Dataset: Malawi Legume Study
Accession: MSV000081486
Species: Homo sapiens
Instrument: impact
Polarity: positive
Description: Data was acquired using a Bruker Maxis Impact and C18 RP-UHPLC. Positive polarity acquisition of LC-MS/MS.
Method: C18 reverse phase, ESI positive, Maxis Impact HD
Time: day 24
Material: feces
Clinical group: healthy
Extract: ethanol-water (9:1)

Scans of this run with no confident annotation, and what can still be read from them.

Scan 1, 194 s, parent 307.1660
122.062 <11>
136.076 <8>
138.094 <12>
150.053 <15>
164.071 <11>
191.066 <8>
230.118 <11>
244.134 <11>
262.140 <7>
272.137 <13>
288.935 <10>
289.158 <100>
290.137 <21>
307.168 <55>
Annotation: Likely formula C16H22N2O4 ([M+H]+, ion C16H23N2O4+).

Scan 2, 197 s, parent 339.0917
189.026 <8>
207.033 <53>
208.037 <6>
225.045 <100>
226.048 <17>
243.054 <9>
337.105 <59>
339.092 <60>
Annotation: Reads as siloxane background ion. Estimated probability 0.95.

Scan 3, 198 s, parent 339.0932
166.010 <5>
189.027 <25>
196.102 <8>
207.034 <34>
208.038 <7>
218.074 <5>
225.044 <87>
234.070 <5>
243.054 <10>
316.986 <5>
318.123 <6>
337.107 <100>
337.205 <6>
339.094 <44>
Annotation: Reads as siloxane background ion. Estimated probability 0.95.

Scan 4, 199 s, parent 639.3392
180.104 <10>
269.131 <7> (C21H17+)
285.160 <8> (C17H21N2O2+)
306.198 <7> (C20H24N3+)
343.166 <11> (C19H23N2O4+)
344.173 <38>
345.183 <68>
347.188 <7>
469.262 <10>
470.270 <17> (C31H36NO3+)
514.257 <16>
602.033 <7>
637.328 <82>
639.336 <100> (C34H47N4O8+ (precursor))
Annotation: Likely formula C34H46N4O8 ([M+H]+, ion C34H47N4O8+). This scan alone may not settle the call. Estimated probability 0.72.

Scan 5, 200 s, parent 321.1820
83.086 <21> (C6H11+)
108.079 <28>
126.091 <37> (C7H12NO+)
136.076 <16> (C8H10NO+)
150.092 <44> (C9H12NO+)
168.103 <99> (C9H14NO2+)
169.105 <9>
178.088 <34> (C10H12NO2+)
196.097 <33> (C10H14NO3+)
275.179 <21>
293.186 <32> (C16H25N2O3+)
303.170 <79> (C17H23N2O3+)
304.175 <16>
321.181 <100> (C17H25N2O4+ (precursor))
Annotation: Likely formula C17H24N2O4 ([M+H]+, ion C17H25N2O4+). Estimated probability 0.89.

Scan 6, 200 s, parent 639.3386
122.007 <6>
227.160 <6>
321.178 <21>
343.165 <28> (C19H23N2O4+)
344.172 <18> (C16H26NO7+)
345.184 <66>
346.178 <9>
347.188 <9>
470.266 <32>
471.261 <13>
514.251 <10>
602.013 <7>
637.328 <25>
639.336 <100> (C34H47N4O8+ (precursor))
Annotation: Likely formula C34H46N4O8 ([M+H]+, ion C34H47N4O8+). This scan alone may not settle the call. Estimated probability 0.72.

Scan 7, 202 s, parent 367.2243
110.092 <6>
125.106 <6>
126.093 <7>
138.090 <26> (C8H12NO+)
156.104 <14>
184.101 <17>
184.133 <100> (C10H18NO2+)
185.104 <5>
185.138 <38>
210.114 <7> (C11H16NO3+)
239.063 <5>
242.135 <7>
365.138 <6>
367.222 <87> (C19H31N2O5+ (precursor))
Annotation: Tentative composition C19H31N2O5+. This scan alone may not settle the call. Estimated probability 0.72.

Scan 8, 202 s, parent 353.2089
126.091 <3>
136.077 <16> (C8H10NO+)
164.072 <71> (C9H10NO2+)
165.075 <5>
182.082 <100> (C9H12NO3+)
183.082 <6> (C13H11O+)
Annotation: Tentative composition C18H29N2O5+. Estimated probability 0.71.

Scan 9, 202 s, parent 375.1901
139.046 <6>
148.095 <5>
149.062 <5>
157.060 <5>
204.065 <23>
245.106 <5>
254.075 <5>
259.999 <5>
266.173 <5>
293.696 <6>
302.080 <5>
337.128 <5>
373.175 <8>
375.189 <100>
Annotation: Tentative composition C18H28N2NaO5+. Another ion of the same compound would help confirm this.

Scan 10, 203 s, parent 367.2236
126.092 <10> (C7H12NO+)
138.095 <7>
154.123 <7> (C9H16NO+)
156.106 <3>
182.083 <4>
184.102 <7>
184.135 <100> (C10H18NO2+)
185.135 <8>
196.100 <3>
321.177 <6>
349.217 <10>
365.166 <3>
367.222 <93> (C19H31N2O5+ (precursor))
Annotation: Tentative composition C19H31N2O5+. This scan alone may not settle the call. Estimated probability 0.77.

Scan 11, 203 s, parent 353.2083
126.093 <12>
136.077 <31> (C8H10NO+)
137.080 <5>
164.072 <84> (C9H10NO2+)
165.074 <17>
182.082 <100> (C9H12NO3+)
183.088 <9>
Annotation: Tentative composition C18H29N2O5+. Estimated probability 0.71.

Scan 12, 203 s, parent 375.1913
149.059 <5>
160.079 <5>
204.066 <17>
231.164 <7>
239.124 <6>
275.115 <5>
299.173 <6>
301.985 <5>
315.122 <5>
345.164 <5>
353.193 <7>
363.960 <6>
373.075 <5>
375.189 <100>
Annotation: Tentative composition C18H28N2NaO5+. Another ion of the same compound would help confirm this.

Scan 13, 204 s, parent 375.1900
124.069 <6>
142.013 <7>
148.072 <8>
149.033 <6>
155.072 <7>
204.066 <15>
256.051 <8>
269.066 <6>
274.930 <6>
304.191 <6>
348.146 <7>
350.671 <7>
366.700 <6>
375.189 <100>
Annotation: Tentative composition C18H28N2NaO5+. Another ion of the same compound would help confirm this.

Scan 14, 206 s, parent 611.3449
166.084 <10>
285.165 <6>
286.168 <6>
343.166 <29> (C19H23N2O4+)
344.171 <30> (C16H26NO7+)
345.175 <8>
438.200 <6> (C24H28N3O5+)
468.250 <49>
469.257 <24> (C28H37O6+)
593.290 <15>
593.333 <39> (C33H45N4O6+)
594.345 <17>
609.257 <6>
611.348 <100> (C33H47N4O7+ (precursor))
Annotation: Tentative composition C33H47N4O7+. Estimated probability 0.55.
Structure candidates for C33H46N4O7 [M+H]+, most likely first: 10% CCC1C(C=C2NC(Cc3[nH]c(CC4NC(=O)C(C(C)O)=C4C)c(C)c3CCC(=O)O)=C(CCC(=O)O)C2C)NC(=O)C1C; 90% something else

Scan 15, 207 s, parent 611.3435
135.119 <9>
271.142 <8>
283.143 <14> (C17H19N2O2+)
301.159 <23> (C22H21O+)
335.174 <9>
341.164 <7> (C18H21N4O3+)
343.166 <30> (C19H23N2O4+)
344.173 <61>
409.235 <10>
468.250 <66>
469.255 <39>
593.336 <37> (C33H45N4O6+)
594.332 <18>
611.343 <100> (C33H47N4O7+ (precursor))
Annotation: Likely formula C33H46N4O7 ([M+H]+, ion C33H47N4O7+). Likely class: Tetrapyrroles and derivatives. This scan alone may not settle the call. Estimated probability 0.88.

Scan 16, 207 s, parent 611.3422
285.161 <9> (C17H21N2O2+)
301.162 <8>
343.167 <17>
344.174 <36>
410.929 <7>
468.250 <65>
469.255 <12>
486.252 <7>
541.467 <7>
591.320 <9>
593.336 <78> (C33H45N4O6+)
594.327 <18>
595.351 <9>
611.341 <100> (C33H47N4O7+ (precursor))
Annotation: Likely formula C33H46N4O7 ([M+H]+, ion C33H47N4O7+). Likely class: Tetrapyrroles and derivatives. This scan alone may not settle the call. Estimated probability 0.86.

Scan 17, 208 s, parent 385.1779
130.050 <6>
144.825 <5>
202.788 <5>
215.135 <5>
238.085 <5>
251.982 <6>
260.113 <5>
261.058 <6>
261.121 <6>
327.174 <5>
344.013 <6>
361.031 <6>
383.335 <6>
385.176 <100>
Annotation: Tentative composition C21H25N2O5+. This scan alone may not settle the call.

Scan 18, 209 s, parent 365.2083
136.076 <15> (C8H10NO+)
148.076 <58> (C9H10NO+)
149.078 <11>
166.088 <100> (C9H12NO2+)
167.090 <13>
194.082 <26> (C10H12NO3+)
231.151 <20> (C14H19N2O+)
233.132 <13> (C18H17+)
259.146 <20> (C15H19N2O2+)
273.160 <37> (C16H21N2O2+)
291.171 <73> (C16H23N2O3+)
301.156 <29> (C17H21N2O3+)
319.167 <98> (C17H23N2O4+)
320.170 <25>
Annotation: Tentative composition C19H29N2O5+. Estimated probability 0.75.

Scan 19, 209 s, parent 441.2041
145.030 <39>
149.063 <7>
164.051 <4>
177.055 <100> (C10H9O3+)
178.056 <14>
218.077 <4>
265.155 <26> (C14H21N2O3+)
291.127 <6>
307.374 <5>
357.118 <4>
375.123 <9>
421.166 <14>
439.251 <4>
441.200 <32> (C24H29N2O6+ (precursor))
Annotation: Likely Diferuloyl putrescine, COc1cc(C=CC(=O)NCCCCNC(=O)C=Cc2ccc(O)c(OC)c2)ccc1O or a close isomer (C24H28N2O6, [M+H]+). Estimated probability 0.74.
Structure candidates for C24H28N2O6 [M+H]+, most likely first: 45% Diferuloyl putrescine, COc1cc(C=CC(=O)NCCCCNC(=O)C=Cc2ccc(O)c(OC)c2)ccc1O; 55% something else

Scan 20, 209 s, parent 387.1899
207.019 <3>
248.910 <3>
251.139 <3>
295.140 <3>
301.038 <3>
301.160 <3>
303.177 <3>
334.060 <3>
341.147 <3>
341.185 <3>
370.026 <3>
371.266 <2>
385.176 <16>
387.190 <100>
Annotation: Tentative composition C19H28N2NaO5+. Another ion of the same compound would help confirm this.

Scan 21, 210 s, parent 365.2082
136.077 <14>
138.093 <14>
148.075 <47> (C9H10NO+)
166.088 <90> (C9H12NO2+)
194.083 <26>
231.149 <21> (C14H19N2O+)
259.145 <9> (C15H19N2O2+)
273.163 <38>
291.171 <70> (C16H23N2O3+)
292.174 <13>
301.155 <36> (C17H21N2O3+)
302.160 <9>
319.167 <100> (C17H23N2O4+)
320.167 <17>
Annotation: Tentative composition C19H29N2O5+. Estimated probability 0.75.

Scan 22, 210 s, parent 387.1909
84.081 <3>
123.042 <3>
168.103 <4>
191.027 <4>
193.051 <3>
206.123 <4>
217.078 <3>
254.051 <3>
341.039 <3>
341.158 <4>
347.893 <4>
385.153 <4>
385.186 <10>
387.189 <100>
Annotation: Tentative composition C19H28N2NaO5+. Another ion of the same compound would help confirm this.

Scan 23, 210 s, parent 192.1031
101.065 <11>
133.106 <8>
135.046 <24>
136.076 <44> (C8H10NO+)
141.058 <8>
146.061 <32>
148.080 <7>
149.077 <8>
150.171 <7>
164.072 <80> (C9H10NO2+)
164.106 <7> (C10H14NO+)
165.071 <24>
167.039 <9>
192.103 <100> (C11H14NO2+ (precursor))
Annotation: Tentative composition C11H14NO2+. Estimated probability 0.75.

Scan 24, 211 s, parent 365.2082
136.076 <12> (C8H10NO+)
138.092 <14> (C8H12NO+)
148.075 <47> (C9H10NO+)
166.088 <97> (C9H12NO2+)
194.082 <20> (C10H12NO3+)
231.150 <22> (C14H19N2O+)
259.145 <11> (C15H19N2O2+)
273.160 <33> (C16H21N2O2+)
274.167 <9> (C13H24NO5+)
291.172 <71> (C16H23N2O3+)
292.172 <10>
301.156 <29> (C17H21N2O3+)
319.167 <100> (C17H23N2O4+)
320.168 <17>
Annotation: Tentative composition C19H29N2O5+. Estimated probability 0.75.

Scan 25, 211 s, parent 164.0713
91.059 <3>
95.051 <3>
108.081 <5>
118.063 <3>
119.049 <3> (C8H7O+)
122.060 <5>
134.063 <3>
136.076 <23>
137.077 <3>
146.033 <3>
146.058 <23>
149.048 <6>
162.007 <2>
164.071 <100> (C9H10NO2+ (precursor))
Annotation: Tentative composition C9H10NO2+. Another ion of the same compound would help confirm this. Estimated probability 0.83.

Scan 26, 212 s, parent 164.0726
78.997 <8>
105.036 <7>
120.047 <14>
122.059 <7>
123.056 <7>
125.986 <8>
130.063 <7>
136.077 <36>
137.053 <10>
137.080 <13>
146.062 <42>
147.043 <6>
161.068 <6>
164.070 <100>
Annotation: Mass differences fit H2O to 146.062, CO to 136.077. Small ions: 136.077 C8H10NO+. Commonly read as 136.077 (tyrosine immonium), though other structures fit. Formula: undetermined. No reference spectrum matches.

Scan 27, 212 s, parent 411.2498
83.025 <10> (C3H3N2O+)
138.092 <12> (C8H12NO+)
176.076 <14>
182.083 <18> (C9H12NO3+)
184.134 <81> (C10H18NO2+)
194.082 <11> (C10H12NO3+)
230.179 <12>
268.154 <33> (C14H22NO4+)
286.144 <13>
286.166 <23> (C14H24NO5+)
312.094 <12>
319.158 <16>
365.222 <15>
411.249 <100> (C21H35N2O6+ (precursor))
Annotation: Likely formula C21H34N2O6 ([M+H]+, ion C21H35N2O6+). This scan alone may not settle the call. Estimated probability 0.84.

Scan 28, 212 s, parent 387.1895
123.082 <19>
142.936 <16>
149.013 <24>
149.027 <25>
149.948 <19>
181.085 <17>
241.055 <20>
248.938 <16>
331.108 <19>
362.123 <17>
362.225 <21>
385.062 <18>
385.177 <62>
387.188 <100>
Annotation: Tentative composition C19H28N2NaO5+. Another ion of the same compound would help confirm this.

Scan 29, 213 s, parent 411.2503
126.093 <11> (C7H12NO+)
164.067 <15>
182.083 <18>
184.135 <53> (C10H18NO2+)
185.137 <23>
194.083 <13>
222.113 <24> (C12H16NO3+)
240.119 <14>
268.155 <55> (C14H22NO4+)
286.164 <100> (C14H24NO5+)
287.162 <14>
301.154 <12>
319.162 <10>
411.250 <56> (C21H35N2O6+ (precursor))
Annotation: Tentative composition C21H35N2O6+. Estimated probability 0.59.
